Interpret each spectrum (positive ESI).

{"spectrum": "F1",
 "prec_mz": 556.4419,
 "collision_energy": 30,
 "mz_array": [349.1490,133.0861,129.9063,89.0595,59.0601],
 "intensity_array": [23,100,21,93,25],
 "annotation": ["","C6H13O3+","","C4H9O2+",""]}
Call: C28H62NO9+; most likely C28H58O9 as [M+NH4]+. No structure assigned. Retention time: 1013 s.
Ranked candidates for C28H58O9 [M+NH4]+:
  Octaethylene glycol monododecyl ether, CCCCCCCCCCCCOCCOCCOCCOCCOCCOCCOCCOCCO, p=30%
  CCCCCCOCCOCCOCCOCCOCCOCCOCCOCCOCCCCCC, p=7%
  CCCCCCCOCCOCCOCCOCCOCCOCCOCCOCCOCCCCC, p=5%
  something else, p=58%

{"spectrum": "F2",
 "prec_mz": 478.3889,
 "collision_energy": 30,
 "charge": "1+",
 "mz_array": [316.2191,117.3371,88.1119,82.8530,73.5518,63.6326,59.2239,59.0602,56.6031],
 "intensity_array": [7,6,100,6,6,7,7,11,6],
 "annotation": ["","","C5H14N+","","","","","",""]}
Call: Ion formula probably C29H52NO4+. Class: Steroids and steroid derivatives. Retention time: 1013 s.

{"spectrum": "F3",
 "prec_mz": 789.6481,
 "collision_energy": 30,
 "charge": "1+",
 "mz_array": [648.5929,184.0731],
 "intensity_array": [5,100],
 "annotation": ["C41H78NO4+ (C3H12NO3P lost)","C5H15NO4P+"]}
Call: Ion formula probably C44H90N2O7P+. The spectrum may be mixed. Retention time: 1013 s.

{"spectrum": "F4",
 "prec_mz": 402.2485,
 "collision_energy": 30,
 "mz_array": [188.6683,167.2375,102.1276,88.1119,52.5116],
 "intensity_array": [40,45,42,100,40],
 "annotation": ["","","C6H16N+","C5H14N+",""]}
Call: Ion formula probably C20H36NO7+. Another ion of the same compound would help confirm this. The spectrum may be mixed. Retention time: 1014 s.

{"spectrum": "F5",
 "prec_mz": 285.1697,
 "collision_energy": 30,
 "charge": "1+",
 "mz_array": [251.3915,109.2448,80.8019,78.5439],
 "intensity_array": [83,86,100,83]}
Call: Ion formula probably C15H25O5+. Another ion of the same compound would help confirm this. Some main peaks are unassigned, so the spectrum may be mixed. Retention time: 1014 s.

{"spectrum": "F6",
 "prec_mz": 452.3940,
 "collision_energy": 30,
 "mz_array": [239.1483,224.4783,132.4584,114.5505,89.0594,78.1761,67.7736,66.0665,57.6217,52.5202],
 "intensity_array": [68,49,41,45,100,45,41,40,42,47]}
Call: Ion formula probably C24H54NO6+. A better scan would help confirm this. Some main peaks are unassigned, so the spectrum may be mixed. The spectrum may be mixed. Retention time: 1014 s.

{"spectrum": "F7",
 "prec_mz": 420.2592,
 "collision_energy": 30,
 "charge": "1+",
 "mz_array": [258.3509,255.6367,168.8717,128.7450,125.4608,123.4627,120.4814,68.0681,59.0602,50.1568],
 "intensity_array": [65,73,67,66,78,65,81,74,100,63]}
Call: Ion formula probably C20H38NO8+. A better scan would help confirm this. Some main peaks are unassigned, so the spectrum may be mixed. Retention time: 1014 s.

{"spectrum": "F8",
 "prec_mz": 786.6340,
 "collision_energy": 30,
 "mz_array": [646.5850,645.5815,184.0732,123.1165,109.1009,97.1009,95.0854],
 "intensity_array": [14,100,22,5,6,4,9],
 "annotation": ["","C42H77O4+ (C3H12NO3P lost)","C5H15NO4P+","C9H15+","C8H13+","C7H13+","C7H11+"]}
Call: Ion formula probably C45H89NO7P+. The spectrum may be mixed. Retention time: 1014 s.

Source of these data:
Organism or sample type: Caenorhabditis elegans
Acquired on: Thermo Orbitrap ID-X Tribrid
Run details: medium: NGM plates with OP50, 51 mM NaCl; method: positive mode lipidomics, C18; time: day 1 adult; genotype: wild type; material: whole worms (day 1 adults); chromatography: Reversed phase; Thermo Accucore Vanquish C18+ UHPLC (100 x 2.1mm, 1.5um)
Dataset: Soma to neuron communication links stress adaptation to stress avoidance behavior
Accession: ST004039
